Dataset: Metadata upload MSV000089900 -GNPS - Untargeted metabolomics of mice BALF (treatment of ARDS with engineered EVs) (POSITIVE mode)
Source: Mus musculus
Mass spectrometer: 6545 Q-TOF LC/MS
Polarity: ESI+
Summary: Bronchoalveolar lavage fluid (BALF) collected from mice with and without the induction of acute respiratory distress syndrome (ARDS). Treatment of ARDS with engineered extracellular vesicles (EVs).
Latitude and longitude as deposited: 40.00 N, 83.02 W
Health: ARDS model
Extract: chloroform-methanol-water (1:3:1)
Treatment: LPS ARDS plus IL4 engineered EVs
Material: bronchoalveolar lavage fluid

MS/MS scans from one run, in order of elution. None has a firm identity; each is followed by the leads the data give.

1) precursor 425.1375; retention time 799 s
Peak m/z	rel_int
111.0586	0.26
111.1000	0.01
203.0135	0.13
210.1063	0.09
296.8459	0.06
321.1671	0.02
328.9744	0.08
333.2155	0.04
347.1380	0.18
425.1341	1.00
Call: Likely formula C22H26O6 ([M+K]+, ion C22H26KO6+). This ion alone may not settle the call. Estimated probability 0.75.
Assigned peaks: 111.0586: C5H12K+ | 321.1671: C18H25O5+ | 347.1380: C21H24KO2+ | 425.1341: C22H26KO6+ precursor

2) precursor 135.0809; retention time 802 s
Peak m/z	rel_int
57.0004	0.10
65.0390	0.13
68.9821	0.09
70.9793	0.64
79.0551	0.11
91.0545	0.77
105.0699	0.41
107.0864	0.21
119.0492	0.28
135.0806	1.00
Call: Likely formula C9H10O ([M+H]+, ion C9H11O+). Estimated probability 0.77.
Assigned peaks: 65.0390: C5H5+ | 79.0551: C6H7+ | 91.0545: C7H7+ | 105.0699: C8H9+ | 107.0864: C8H11+ | 119.0492: C8H7O+ | 135.0806: C9H11O+ precursor

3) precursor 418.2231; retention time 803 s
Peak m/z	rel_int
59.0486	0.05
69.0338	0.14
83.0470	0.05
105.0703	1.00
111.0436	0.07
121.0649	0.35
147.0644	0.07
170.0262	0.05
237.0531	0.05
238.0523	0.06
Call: Tentative composition C23H32NO6+. A better scan would help confirm this. Estimated probability 0.79.
Assigned peaks: 59.0486: C3H7O+ | 69.0338: C4H5O+ | 83.0470: C5H7O+ | 105.0703: C8H9+ | 111.0436: C6H7O2+ | 121.0649: C8H9O+ | 147.0644: C6H11O4+

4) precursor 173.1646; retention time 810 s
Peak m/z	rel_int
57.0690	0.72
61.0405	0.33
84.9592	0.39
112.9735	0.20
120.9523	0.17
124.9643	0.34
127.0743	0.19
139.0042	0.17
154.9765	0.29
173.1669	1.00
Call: No formula scored well. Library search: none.

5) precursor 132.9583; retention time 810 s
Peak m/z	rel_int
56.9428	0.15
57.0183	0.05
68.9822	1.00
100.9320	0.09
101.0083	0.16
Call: Likely inorganic or metal-containing ion. Estimated probability 0.80.

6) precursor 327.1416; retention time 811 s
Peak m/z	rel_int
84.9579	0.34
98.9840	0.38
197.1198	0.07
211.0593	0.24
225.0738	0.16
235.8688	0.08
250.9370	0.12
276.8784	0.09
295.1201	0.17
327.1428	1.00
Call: Composition C14H24NaO7+; not identified further. This ion alone may not settle the call.

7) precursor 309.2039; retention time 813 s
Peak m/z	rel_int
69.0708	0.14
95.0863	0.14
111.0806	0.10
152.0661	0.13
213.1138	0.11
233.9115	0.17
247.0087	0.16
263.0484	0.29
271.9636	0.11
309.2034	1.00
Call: No formula scored well. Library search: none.

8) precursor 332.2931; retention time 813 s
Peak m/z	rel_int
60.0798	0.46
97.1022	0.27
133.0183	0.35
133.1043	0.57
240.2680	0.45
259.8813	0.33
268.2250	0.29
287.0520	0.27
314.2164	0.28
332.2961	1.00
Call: No formula scored well. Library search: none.

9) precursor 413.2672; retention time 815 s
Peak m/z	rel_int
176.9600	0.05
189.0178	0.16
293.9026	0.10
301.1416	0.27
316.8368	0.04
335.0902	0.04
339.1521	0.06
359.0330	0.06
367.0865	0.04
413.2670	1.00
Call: Tentative composition C24H38NaO4+. A better scan would help confirm this.

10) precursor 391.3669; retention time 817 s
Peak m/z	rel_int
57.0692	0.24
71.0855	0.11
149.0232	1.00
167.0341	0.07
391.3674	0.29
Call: No formula scored well. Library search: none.

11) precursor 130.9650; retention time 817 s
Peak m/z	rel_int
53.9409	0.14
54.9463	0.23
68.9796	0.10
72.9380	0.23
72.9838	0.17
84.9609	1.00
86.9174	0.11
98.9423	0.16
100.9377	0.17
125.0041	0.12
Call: Likely inorganic or metal-containing ion. A better scan would help confirm this. Estimated probability 0.76.

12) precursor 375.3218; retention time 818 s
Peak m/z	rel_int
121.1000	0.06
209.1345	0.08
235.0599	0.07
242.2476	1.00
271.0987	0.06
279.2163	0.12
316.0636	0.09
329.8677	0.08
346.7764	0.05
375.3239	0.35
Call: Tentative composition C20H43N2O4+. Class: Carboxylic acids and derivatives. A better scan would help confirm this. Estimated probability 0.71.
Assigned peaks: 121.1000: C9H13+ | 242.2476: C15H32NO+ | 375.3239: C20H43N2O4+ precursor

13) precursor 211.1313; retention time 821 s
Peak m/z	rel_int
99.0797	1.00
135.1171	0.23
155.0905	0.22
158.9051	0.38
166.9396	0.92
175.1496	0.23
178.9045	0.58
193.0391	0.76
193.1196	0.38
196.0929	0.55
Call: Mass differences fit H2O to 193.1196. No formula scored well. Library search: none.

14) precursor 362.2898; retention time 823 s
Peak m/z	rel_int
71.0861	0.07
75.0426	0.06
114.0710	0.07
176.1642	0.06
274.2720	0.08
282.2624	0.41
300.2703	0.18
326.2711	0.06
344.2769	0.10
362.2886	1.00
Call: Mass differences fit H2O to 344.2769, 2 H2O to 326.2711. No formula scored well. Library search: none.

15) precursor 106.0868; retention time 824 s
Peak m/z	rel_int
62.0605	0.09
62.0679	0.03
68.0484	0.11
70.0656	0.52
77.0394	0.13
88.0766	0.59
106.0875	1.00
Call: Mass differences fit H2O to 88.0766, 2 H2O to 70.0656. Candidate ion formulas, none certain: C4H12NO2+ (73% of fragment height). Top candidate: [M+H]+ of C4H11NO2. Assuming C4H12NO2+: fragments: 88.0766 C4H10NO+, 70.0656 C4H8N+, 62.0605 C2H8NO+. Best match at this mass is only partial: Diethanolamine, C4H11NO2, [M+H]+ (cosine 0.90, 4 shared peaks).

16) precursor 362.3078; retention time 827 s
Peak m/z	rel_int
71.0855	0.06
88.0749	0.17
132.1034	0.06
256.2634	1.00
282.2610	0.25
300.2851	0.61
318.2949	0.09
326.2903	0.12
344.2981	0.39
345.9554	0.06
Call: Composition C23H40NO2+; not identified further. A better scan would help confirm this.

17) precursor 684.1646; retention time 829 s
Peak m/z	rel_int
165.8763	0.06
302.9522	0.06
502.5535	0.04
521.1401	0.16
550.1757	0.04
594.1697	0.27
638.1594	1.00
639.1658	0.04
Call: Mass differences fit CH2O2 to 638.1594. Candidate ion formulas, none certain: C22H38NO21S+ (85% of fragment height). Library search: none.

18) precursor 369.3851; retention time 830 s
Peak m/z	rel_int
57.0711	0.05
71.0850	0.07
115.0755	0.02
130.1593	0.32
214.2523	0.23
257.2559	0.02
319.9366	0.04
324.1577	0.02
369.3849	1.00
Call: Tentatively 1-octyl-3-tetradecylurea, CCCCCCCCCCCCCCNC(=O)NCCCCCCCC or a related isomer (C23H48N2O, [M+H]+). Class: Organic carbonic acids and derivatives. Estimated probability 0.52.
Structure candidates for C23H48N2O [M+H]+, most likely first: 1-octyl-3-tetradecylurea, CCCCCCCCCCCCCCNC(=O)NCCCCCCCC: 0.49 | other: 0.51
Assigned peaks: 57.0711: C4H9+ | 71.0850: C5H11+ | 130.1593: C8H20N+ | 214.2523: C14H32N+ | 257.2559: C15H33N2O+ | 369.3849: C23H49N2O+ precursor

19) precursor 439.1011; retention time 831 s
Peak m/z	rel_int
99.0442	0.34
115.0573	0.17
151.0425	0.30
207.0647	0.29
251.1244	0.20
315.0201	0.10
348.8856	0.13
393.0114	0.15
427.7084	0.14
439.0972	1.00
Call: Tentative composition C21H20NaO9+. A better scan would help confirm this.

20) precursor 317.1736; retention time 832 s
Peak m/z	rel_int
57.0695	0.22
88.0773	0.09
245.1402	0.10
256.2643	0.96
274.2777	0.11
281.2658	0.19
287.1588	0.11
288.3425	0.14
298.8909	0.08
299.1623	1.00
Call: Tentative composition C17H26NaO4+. This ion alone may not settle the call.

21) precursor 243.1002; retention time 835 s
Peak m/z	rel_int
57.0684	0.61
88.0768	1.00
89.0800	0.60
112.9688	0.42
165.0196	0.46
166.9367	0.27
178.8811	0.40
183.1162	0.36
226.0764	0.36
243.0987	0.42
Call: Tentative composition C13H16NaO3+. This ion alone may not settle the call. Much of the strong signal is not assigned to this ion.

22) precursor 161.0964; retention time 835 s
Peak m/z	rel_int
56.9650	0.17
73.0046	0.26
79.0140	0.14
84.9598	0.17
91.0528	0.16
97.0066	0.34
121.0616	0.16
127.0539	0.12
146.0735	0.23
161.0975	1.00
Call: Tentative composition C11H13O+. A better scan would help confirm this.

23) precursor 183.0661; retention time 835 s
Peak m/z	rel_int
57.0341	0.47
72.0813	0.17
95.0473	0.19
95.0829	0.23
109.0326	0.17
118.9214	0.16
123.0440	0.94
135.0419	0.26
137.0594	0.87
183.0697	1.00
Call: Mass differences fit CH2O2 to 137.0594, C2H4O2 to 123.0440. No formula scored well. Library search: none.

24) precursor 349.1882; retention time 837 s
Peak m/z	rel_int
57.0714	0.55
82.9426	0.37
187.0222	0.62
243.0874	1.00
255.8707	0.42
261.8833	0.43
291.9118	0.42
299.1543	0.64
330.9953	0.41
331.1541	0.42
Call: No formula scored well. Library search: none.

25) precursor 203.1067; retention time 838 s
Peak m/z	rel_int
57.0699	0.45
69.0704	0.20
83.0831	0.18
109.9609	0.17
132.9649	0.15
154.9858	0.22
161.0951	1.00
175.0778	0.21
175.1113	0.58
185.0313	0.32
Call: Tentative composition C13H15O2+. Estimated probability 0.70.
Assigned peaks: 57.0699: C4H9+ | 69.0704: C5H9+ | 161.0951: C11H13O+ | 175.1113: C12H15O+

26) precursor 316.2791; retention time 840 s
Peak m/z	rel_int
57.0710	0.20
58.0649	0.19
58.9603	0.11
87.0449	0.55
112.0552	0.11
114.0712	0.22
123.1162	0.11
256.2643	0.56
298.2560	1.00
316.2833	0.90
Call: No formula scored well. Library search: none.

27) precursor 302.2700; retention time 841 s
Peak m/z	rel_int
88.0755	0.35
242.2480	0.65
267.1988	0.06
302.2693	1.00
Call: Tentatively 3-[dodecyl(2-hydroxyethyl)amino]propanoic acid, CCCCCCCCCCCCN(CCO)CCC(=O)O or a related isomer (C17H35NO3, [M+H]+). Estimated probability 0.67.
Structure candidates for C17H35NO3 [M+H]+, most likely first: 3-[dodecyl(2-hydroxyethyl)amino]propanoic acid, CCCCCCCCCCCCN(CCO)CCC(=O)O: 0.67 | other: 0.33
Assigned peaks: 88.0755: C4H10NO+ | 242.2480: C15H32NO+ | 302.2693: C17H36NO3+ precursor

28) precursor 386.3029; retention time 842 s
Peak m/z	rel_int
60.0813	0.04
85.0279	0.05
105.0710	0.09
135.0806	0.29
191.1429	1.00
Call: Tentatively 2,2'-Methylenebis(6-tert-butyl-4-ethylphenol), CCc1cc(Cc2cc(CC)cc(C(C)(C)C)c2O)c(O)c(C(C)(C)C)c1 (C25H36O2, [M+NH4]+). Class: Benzene and substituted derivatives. Estimated probability 0.55.
Structure candidates for C25H36O2 [M+NH4]+, most likely first: 2,2'-Methylenebis(6-tert-butyl-4-ethylphenol), CCc1cc(Cc2cc(CC)cc(C(C)(C)C)c2O)c(O)c(C(C)(C)C)c1: 0.55 | COc1c(Cc2cc(C)cc(C(C)(C)C)c2OC)cc(C)cc1C(C)(C)C: 0.16 | other: 0.29
Assigned peaks: 85.0279: C4H5O2+ | 105.0710: C8H9+ | 135.0806: C9H11O+ | 191.1429: C13H19O+

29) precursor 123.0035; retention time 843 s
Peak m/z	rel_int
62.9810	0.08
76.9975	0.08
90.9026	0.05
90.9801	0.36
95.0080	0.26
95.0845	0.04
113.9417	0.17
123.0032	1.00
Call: Likely inorganic or metal-containing ion. Estimated probability 0.80.

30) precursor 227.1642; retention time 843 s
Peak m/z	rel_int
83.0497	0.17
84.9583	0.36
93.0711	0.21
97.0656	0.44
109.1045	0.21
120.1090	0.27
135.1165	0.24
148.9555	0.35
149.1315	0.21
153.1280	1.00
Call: Tentatively Methyl dihydrojasmonate, CCCCCC1C(=O)CCC1CC(=O)OC (C13H22O3, [M+H]+). Class: Fatty Acyls. Estimated probability 0.58.
Structure candidates for C13H22O3 [M+H]+, most likely first: Methyl dihydrojasmonate, CCCCCC1C(=O)CCC1CC(=O)OC: 0.58 | methyl 2-[2-(3-methylbutyl)-3-oxocyclopentyl]acetate, COC(=O)CC1CCC(=O)C1CCC(C)C: 0.10 | methyl 2-(2-butyl-4-methyl-3-oxocyclopentyl)acetate, CCCCC1C(=O)C(C)CC1CC(=O)OC: 0.06 | other: 0.26
Assigned peaks: 83.0497: C5H7O+ | 93.0711: C7H9+ | 97.0656: C6H9O+ | 135.1165: C10H15+ | 149.1315: C11H17+ | 153.1280: C10H17O+

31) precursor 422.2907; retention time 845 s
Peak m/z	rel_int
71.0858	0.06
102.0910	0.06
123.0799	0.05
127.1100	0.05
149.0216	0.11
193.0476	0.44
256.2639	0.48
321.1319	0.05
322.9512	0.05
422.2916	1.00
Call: Tentative composition C24H40NO5+. A better scan would help confirm this. Estimated probability 0.77.
Assigned peaks: 71.0858: C5H11+ | 102.0910: C5H12NO+ | 123.0799: C8H11O+ | 127.1100: C8H15O+ | 149.0216: C8H5O3+ | 193.0476: C10H9O4+ | 256.2639: C16H34NO+ | 422.2916: C24H40NO5+ precursor

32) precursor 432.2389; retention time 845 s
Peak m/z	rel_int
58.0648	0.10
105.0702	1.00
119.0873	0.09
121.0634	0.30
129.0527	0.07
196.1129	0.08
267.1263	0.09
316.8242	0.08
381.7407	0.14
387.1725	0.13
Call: Candidate ion formulas, none certain: C21H38NO6S+ (64% of fragment height). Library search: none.

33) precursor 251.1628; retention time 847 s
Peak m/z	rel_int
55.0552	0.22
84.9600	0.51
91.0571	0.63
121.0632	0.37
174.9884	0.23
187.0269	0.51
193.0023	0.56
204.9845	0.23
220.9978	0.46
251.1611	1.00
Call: No formula scored well. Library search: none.

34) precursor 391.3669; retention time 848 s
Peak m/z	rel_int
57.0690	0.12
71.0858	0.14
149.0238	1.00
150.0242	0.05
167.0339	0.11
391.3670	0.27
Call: Tentative composition C23H48N2NaO+. This ion alone may not settle the call.
